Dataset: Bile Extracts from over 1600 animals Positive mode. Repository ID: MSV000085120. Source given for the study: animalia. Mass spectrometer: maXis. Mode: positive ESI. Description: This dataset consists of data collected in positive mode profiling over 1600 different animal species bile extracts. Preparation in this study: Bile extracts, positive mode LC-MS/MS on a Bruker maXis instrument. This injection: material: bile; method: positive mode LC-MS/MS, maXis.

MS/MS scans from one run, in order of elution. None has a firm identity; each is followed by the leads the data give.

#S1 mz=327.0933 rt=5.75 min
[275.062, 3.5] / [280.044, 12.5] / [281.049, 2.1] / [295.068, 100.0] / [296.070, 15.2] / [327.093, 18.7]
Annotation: Likely formula C15H13F3N2O3 ([M+H]+, ion C15H14F3N2O3+). Estimated probability 0.74.
Candidates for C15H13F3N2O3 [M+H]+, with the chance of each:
  COC(=O)c1cccnc1Nc1ccc(OC)c(C(F)(F)F)c1, p=46%
  not listed, p=54%
Peaks:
  m/z 327.093 C15H14F3N2O3+ precursor
  m/z 295.068 C14H10F3N2O2+ (CH4O lost)

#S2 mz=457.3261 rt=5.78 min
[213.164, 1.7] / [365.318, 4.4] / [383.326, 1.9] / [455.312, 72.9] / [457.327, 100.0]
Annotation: Composition C27H46NaO4+; not identified further. This ion alone may not settle the call.

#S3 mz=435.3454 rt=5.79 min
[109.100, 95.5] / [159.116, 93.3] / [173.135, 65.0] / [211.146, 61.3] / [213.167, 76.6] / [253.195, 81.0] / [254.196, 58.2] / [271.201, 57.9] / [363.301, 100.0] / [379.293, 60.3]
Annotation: Composition C27H47O4+; not identified further. Much of the strong signal is not assigned to this ion.

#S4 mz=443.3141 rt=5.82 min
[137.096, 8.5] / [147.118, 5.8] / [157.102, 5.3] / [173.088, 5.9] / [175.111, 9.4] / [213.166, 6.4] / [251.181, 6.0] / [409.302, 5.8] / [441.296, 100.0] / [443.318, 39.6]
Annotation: Tentative composition C28H43O4+. This scan alone may not settle the call.

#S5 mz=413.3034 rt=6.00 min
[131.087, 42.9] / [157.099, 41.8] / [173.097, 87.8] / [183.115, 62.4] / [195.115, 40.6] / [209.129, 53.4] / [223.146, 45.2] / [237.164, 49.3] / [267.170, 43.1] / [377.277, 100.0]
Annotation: Composition C27H41O3+; not identified further. This scan alone may not settle the call.

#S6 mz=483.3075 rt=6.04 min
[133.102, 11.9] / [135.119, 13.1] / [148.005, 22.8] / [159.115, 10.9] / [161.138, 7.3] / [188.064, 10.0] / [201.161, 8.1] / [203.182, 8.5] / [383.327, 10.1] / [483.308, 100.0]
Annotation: Tentative composition C28H44NaO5+. This ion alone may not settle the call.

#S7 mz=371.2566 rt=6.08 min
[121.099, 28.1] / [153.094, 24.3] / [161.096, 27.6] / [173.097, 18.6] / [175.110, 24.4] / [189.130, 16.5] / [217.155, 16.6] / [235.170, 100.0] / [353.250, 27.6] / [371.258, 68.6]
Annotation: [M+H]+ of C24H34O3, probably 3-oxochola-4,6-dien-24-oate, CC(CCC(=O)O)C1CCC2C3C=CC4=CC(=O)CCC4(C)C3CCC12C. Class: Steroids and steroid derivatives. Estimated probability 0.79.
Candidates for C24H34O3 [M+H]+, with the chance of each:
  3-oxochola-4,6-dien-24-oate, CC(CCC(=O)O)C1CCC2C3C=CC4=CC(=O)CCC4(C)C3CCC12C, p=79%
  C=CCC1CC2=CC(=O)CCC2(C)C2CCC3(C)C(CC(=O)O)CCC3C12, p=3%
  not listed, p=18%
Peaks:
  m/z 371.258 C24H35O3+ precursor
  m/z 353.250 C24H33O2+ (H2O lost)
  m/z 235.170 C15H23O2+
  m/z 175.110 C12H15O+
  m/z 173.097 C12H13O+
  m/z 161.096 C11H13O+
  m/z 121.099 C9H13+

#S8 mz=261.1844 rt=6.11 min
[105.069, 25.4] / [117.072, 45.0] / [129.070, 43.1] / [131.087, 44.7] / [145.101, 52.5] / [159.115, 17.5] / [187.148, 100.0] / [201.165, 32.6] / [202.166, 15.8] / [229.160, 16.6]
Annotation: Tentative composition C17H25O2+. Estimated probability 0.80.
Peaks:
  m/z 229.160 C16H21O+ (CH4O lost)
  m/z 201.165 C15H21+ (C2H4O2 lost)
  m/z 187.148 C14H19+ (C3H6O2 lost)
  m/z 145.101 C11H13+
  m/z 129.070 C10H9+
  m/z 105.069 C8H9+

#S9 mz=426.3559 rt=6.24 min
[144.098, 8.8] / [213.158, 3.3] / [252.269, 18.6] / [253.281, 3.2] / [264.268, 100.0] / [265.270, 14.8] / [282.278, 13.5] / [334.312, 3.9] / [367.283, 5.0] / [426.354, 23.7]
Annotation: Tentative composition C25H48NO4+. Estimated probability 0.76.
Peaks:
  m/z 426.354 C25H48NO4+ precursor
  m/z 367.283 C22H39O4+ (C3H9N lost)
  m/z 282.278 C18H36NO+
  m/z 264.268 C18H34N+
  m/z 252.269 C17H34N+

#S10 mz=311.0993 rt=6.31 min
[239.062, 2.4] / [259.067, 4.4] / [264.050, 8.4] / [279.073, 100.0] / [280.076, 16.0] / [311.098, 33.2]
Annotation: [M+H]+ of C15H13F3N2O2; best candidate, uncertain: COC(=O)c1cccnc1Nc1cccc(C(F)(F)F)c1C. Estimated probability 0.54.
Candidates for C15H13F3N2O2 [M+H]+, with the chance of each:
  COC(=O)c1cccnc1Nc1cccc(C(F)(F)F)c1C, p=54%
  not listed, p=46%
Peaks:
  m/z 311.098 C15H14F3N2O2+ precursor
  m/z 279.073 C14H10F3N2O+ (CH4O lost)

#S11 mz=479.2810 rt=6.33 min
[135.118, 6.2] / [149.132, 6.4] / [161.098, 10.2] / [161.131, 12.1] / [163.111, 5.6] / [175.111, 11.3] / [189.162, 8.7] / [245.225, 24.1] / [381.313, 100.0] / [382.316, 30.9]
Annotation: Small ions: 135.118 C10H15+. Formula: undetermined. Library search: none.

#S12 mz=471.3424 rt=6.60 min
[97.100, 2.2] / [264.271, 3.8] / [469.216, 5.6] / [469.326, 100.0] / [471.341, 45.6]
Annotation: Candidate ion formulas, none certain: C25H47N2O6+ 0.19. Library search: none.

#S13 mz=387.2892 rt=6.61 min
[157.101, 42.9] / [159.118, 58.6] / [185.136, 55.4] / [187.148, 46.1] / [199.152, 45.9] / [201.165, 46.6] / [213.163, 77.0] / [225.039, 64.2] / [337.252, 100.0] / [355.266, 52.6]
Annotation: Composition C25H39O3+; not identified further.

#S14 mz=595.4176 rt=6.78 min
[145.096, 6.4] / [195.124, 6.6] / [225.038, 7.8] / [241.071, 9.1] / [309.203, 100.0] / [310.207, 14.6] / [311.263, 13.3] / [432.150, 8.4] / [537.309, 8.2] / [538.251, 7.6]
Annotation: Tentative composition C32H60NaO8+. This scan alone may not settle the call. Estimated probability 0.77.
Peaks:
  m/z 241.071 C11H13O6+

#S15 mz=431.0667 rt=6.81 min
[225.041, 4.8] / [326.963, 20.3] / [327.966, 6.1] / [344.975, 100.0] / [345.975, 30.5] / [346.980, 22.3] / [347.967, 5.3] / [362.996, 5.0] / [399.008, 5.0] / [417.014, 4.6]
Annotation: Likely inorganic or metal-containing ion. Estimated probability 0.80.

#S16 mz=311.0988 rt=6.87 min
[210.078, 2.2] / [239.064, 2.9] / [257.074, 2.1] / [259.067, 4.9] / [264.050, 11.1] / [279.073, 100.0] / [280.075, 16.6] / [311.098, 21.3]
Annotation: [M+H]+ of C15H13F3N2O2; best candidate, uncertain: COC(=O)c1cccnc1Nc1cccc(C(F)(F)F)c1C. Estimated probability 0.54.
Candidates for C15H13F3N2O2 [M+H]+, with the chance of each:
  COC(=O)c1cccnc1Nc1cccc(C(F)(F)F)c1C, p=54%
  not listed, p=46%
Peaks:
  m/z 311.098 C15H14F3N2O2+ precursor
  m/z 279.073 C14H10F3N2O+ (CH4O lost)

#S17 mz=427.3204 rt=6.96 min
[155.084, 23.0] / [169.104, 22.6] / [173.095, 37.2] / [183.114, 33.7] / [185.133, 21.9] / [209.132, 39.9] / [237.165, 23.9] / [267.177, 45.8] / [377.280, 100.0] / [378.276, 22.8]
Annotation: Tentative composition C28H43O3+. Class: Steroids and steroid derivatives. Estimated probability 0.78.
Peaks:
  m/z 377.280 C27H37O+ (CH6O2 lost)
  m/z 267.177 C19H23O+
  m/z 237.165 C18H21+
  m/z 209.132 C16H17+
  m/z 185.133 C14H17+
  m/z 173.095 C12H13O+
  m/z 155.084 C12H11+

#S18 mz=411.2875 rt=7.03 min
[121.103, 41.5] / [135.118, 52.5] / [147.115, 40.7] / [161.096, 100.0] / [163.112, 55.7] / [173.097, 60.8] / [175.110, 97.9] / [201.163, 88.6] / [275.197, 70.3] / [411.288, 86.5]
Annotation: Tentative composition C27H39O3+. This scan alone may not settle the call. Estimated probability 0.77.
Peaks:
  m/z 411.288 C27H39O3+ precursor
  m/z 201.163 C15H21+
  m/z 175.110 C12H15O+
  m/z 173.097 C12H13O+
  m/z 163.112 C11H15O+
  m/z 161.096 C11H13O+
  m/z 147.115 C11H15+
  m/z 135.118 C10H15+

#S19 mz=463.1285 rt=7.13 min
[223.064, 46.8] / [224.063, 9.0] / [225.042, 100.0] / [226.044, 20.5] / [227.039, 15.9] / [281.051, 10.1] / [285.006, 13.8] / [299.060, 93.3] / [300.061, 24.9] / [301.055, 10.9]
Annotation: Formula: undetermined. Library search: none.

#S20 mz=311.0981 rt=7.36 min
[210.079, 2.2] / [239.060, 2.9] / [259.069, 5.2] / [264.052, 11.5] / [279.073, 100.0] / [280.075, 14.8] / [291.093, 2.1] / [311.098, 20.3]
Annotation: [M+H]+ of C15H13F3N2O2; best candidate, uncertain: COC(=O)c1cccnc1Nc1cccc(C(F)(F)F)c1C. Estimated probability 0.54.
Candidates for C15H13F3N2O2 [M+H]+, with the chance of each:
  COC(=O)c1cccnc1Nc1cccc(C(F)(F)F)c1C, p=54%
  not listed, p=46%
Peaks:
  m/z 311.098 C15H14F3N2O2+ precursor
  m/z 279.073 C14H10F3N2O+ (CH4O lost)

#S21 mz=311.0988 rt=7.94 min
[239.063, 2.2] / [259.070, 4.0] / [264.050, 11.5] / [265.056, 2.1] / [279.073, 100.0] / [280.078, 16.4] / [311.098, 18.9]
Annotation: [M+H]+ of C15H13F3N2O2; best candidate, uncertain: COC(=O)c1cccnc1Nc1cccc(C(F)(F)F)c1C. Estimated probability 0.54.
Candidates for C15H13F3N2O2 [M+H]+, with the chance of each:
  COC(=O)c1cccnc1Nc1cccc(C(F)(F)F)c1C, p=54%
  not listed, p=46%
Peaks:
  m/z 311.098 C15H14F3N2O2+ precursor
  m/z 279.073 C14H10F3N2O+ (CH4O lost)

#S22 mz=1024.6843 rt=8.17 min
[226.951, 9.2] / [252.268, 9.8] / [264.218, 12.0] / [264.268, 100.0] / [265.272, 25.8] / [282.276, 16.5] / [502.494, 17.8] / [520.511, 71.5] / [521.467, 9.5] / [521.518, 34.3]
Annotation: Tentatively iGb3Cer d18:1/16:0, CCCCCCCCCCCCCC=CC(O)C(COC1OC(CO)C(OC2OC(CO)C(O)C(OC3OC(CO)C(O)C(O)C3O)C2O)C(O)C1O)NC(=O)CCCCCCCCCCCCCCC or a related isomer (C52H97NO18, [M+H]+). Much of the strong signal is not assigned to this ion.

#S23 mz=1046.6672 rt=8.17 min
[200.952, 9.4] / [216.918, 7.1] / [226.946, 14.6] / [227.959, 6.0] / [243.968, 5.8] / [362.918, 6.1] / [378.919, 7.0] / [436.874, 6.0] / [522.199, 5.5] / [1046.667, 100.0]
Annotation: Composition C52H97NNaO18+; not identified further. This ion alone may not settle the call.

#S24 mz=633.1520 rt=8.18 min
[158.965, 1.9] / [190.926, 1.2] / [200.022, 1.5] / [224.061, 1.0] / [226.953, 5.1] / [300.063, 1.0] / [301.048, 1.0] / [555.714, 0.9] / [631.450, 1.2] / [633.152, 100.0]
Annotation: Likely siloxane background ion. This scan alone may not settle the call. Estimated probability 0.93.

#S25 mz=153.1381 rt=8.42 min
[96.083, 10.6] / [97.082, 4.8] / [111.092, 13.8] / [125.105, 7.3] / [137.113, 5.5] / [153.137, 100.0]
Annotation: Composition C9H17N2+; not identified further.

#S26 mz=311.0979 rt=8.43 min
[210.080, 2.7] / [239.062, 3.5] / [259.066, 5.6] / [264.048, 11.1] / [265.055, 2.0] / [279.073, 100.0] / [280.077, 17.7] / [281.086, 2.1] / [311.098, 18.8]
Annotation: [M+H]+ of C15H13F3N2O2; best candidate, uncertain: COC(=O)c1cccnc1Nc1cccc(C(F)(F)F)c1C. Estimated probability 0.54.
Candidates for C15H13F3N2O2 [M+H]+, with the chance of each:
  COC(=O)c1cccnc1Nc1cccc(C(F)(F)F)c1C, p=54%
  not listed, p=46%
Peaks:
  m/z 311.098 C15H14F3N2O2+ precursor
  m/z 279.073 C14H10F3N2O+ (CH4O lost)
  m/z 259.066 C14H9F2N2O+ (CH5FO lost)

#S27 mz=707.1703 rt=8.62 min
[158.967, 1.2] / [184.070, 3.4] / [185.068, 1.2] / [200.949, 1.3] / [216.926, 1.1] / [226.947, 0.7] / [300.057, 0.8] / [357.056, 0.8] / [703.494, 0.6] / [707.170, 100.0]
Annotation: Likely siloxane background ion. This scan alone may not settle the call. Estimated probability 0.93.

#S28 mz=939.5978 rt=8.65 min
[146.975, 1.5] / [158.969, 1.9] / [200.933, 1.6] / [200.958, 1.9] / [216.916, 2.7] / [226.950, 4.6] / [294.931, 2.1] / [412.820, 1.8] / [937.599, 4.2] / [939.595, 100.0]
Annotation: Tentative composition C49H89NaO13P+. This scan alone may not settle the call.

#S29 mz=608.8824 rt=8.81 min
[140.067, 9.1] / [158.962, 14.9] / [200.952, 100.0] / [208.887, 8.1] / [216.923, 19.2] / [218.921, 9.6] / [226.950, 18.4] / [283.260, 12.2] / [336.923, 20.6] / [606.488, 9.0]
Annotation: Likely inorganic or metal-containing ion. This scan alone may not settle the call. Estimated probability 0.78.

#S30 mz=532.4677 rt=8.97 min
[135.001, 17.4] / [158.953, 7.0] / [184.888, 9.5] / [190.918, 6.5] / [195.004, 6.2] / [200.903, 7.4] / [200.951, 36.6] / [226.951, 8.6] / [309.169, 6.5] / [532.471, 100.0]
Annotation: Composition C32H63NNaO3+; not identified further. This ion alone may not settle the call.

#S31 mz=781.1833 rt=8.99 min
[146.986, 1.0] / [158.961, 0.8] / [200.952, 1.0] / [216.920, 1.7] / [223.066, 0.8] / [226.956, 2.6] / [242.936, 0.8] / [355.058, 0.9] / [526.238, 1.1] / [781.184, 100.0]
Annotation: Likely siloxane background ion. This scan alone may not settle the call. Estimated probability 0.93.

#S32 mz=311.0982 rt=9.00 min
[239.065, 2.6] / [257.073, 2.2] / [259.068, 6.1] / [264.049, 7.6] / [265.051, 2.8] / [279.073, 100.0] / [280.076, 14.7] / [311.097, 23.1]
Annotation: [M+H]+ of C15H13F3N2O2; best candidate, uncertain: COC(=O)c1cccnc1Nc1cccc(C(F)(F)F)c1C. Estimated probability 0.54.
Candidates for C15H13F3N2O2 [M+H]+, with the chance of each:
  COC(=O)c1cccnc1Nc1cccc(C(F)(F)F)c1C, p=54%
  not listed, p=46%
Peaks:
  m/z 311.097 C15H14F3N2O2+ precursor
  m/z 279.073 C14H10F3N2O+ (CH4O lost)

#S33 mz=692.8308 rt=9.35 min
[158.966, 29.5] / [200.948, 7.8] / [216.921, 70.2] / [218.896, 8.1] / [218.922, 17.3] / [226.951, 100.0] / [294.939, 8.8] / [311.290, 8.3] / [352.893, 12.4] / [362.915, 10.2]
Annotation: Likely inorganic or metal-containing ion. Estimated probability 0.80.

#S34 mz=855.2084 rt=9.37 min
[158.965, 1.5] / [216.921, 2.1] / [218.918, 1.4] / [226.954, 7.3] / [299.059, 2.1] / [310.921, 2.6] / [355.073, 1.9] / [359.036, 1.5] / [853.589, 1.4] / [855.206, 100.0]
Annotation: Tentative composition C42H40NaO18+. This scan alone may not settle the call.
